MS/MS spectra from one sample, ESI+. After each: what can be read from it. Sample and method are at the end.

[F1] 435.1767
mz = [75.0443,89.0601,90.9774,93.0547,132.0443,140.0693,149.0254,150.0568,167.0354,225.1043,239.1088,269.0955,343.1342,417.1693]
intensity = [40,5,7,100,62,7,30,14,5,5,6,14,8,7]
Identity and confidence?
Likely formula C21H26N2O8 ([M+H]+, ion C21H27N2O8+). Class: Benzene and substituted derivatives. RT = 177 s.
Candidates for C21H26N2O8 [M+H]+, with the chance of each: O=C(Nc1ccc(Cc2ccc(NC(=O)OCC(O)CO)cc2)cc1)OCC(O)CO (in silico): 20%; O=C(Nc1ccc(Cc2ccc(NC(=O)OC(CO)CO)cc2)cc1)OC(CO)CO: 3%; other: 77%
Annotated peaks: 269.0955: C20H13O+; 132.0443: C8H6NO+; 93.0547: C3H9O3+; 89.0601: C4H9O2+; 75.0443: C3H7O2+

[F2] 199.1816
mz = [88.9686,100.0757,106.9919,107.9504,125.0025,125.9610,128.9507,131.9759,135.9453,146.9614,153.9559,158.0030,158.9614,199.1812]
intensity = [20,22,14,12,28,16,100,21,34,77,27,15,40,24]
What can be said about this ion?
Ion formula probably C11H23N2O+. This spectrum alone may not be enough to confirm it. Some main peaks are unassigned, so the spectrum may be mixed. RT = 178 s

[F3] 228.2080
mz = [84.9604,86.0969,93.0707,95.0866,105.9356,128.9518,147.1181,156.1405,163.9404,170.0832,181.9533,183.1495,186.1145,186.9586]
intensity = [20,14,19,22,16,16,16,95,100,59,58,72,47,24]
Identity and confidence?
Ion formula probably C12H26N3O+. This scan alone may not settle the call. RT = 178 s

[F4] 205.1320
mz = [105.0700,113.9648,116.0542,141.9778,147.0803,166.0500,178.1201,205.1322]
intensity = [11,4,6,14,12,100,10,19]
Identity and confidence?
Ion formula probably C10H18N2NaO+. This scan alone may not settle the call. Some main peaks are unassigned, so the spectrum may be mixed. RT = 178 s

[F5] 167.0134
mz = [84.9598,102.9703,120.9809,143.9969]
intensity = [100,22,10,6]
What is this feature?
Likely inorganic or metal-containing ion. RT = 179 s

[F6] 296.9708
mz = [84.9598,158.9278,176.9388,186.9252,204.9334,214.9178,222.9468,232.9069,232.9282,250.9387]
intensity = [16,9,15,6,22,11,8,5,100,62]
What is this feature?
Likely inorganic or metal-containing ion. RT = 179 s

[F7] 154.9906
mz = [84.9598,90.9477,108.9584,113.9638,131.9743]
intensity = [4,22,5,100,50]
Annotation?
Likely inorganic or metal-containing ion. RT = 179 s

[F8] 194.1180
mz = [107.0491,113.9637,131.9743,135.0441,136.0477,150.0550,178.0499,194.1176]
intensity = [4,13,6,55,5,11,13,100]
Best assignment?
Likely formula C11H15NO2 ([M+H]+, ion C11H16NO2+). RT = 180 s.
Annotated peaks: 194.1176: precursor; 150.0550: C8H8NO2+ (C3H8 lost); 135.0441: C8H7O2+ (C3H9N lost); 107.0491: C7H7O+ (C4H9NO lost)

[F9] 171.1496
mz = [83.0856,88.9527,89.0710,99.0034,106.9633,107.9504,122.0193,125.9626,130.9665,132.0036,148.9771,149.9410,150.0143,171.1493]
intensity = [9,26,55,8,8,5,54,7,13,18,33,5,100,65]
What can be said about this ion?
Ion formula probably C9H19N2O+. This spectrum alone may not be enough to confirm it. Some main peaks are unassigned, so the spectrum may be mixed. RT = 181 s

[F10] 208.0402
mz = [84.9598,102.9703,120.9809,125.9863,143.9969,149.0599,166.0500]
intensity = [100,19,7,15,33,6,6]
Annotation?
Probably not a sample metabolite as such: calcium adduct ion, CaC7H10N3O2+. RT = 182 s

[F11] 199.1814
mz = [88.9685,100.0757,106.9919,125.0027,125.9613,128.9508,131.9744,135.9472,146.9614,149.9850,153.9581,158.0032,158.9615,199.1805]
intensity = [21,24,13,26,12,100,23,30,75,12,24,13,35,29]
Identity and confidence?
Ion formula probably C11H23N2O+. This spectrum alone may not be enough to confirm it. Some main peaks are unassigned, so the spectrum may be mixed. RT = 183 s

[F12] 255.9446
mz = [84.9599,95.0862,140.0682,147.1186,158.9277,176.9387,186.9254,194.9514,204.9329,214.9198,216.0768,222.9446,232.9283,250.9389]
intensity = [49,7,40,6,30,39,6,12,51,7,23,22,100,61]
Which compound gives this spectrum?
Likely inorganic or metal-containing ion. RT = 183 s

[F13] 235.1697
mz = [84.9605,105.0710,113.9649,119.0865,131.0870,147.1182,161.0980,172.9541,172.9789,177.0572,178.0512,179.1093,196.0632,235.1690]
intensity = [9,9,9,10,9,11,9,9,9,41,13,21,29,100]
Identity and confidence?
Likely formula C15H22O2 ([M+H]+, ion C15H23O2+). RT = 184 s

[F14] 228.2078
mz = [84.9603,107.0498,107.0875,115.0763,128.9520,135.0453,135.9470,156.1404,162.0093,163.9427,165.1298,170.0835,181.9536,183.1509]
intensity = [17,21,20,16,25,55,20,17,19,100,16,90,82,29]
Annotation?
Ion formula probably C12H26N3O+. This scan alone may not settle the call. RT = 184 s

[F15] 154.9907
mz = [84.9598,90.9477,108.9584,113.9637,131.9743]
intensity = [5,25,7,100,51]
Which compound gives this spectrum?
Likely inorganic or metal-containing ion. RT = 185 s

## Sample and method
Organism or sample type: Zea mays
Mass spectrometer: Q-Exactive
Study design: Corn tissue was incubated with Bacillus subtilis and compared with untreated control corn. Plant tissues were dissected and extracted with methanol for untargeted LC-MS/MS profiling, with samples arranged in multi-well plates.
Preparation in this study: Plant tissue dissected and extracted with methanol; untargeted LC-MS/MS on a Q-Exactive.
Extract: methanol
Material: corn plant tissue
Treatment: untreated control
Title: Corn-Bacillus Interaction V
Keywords: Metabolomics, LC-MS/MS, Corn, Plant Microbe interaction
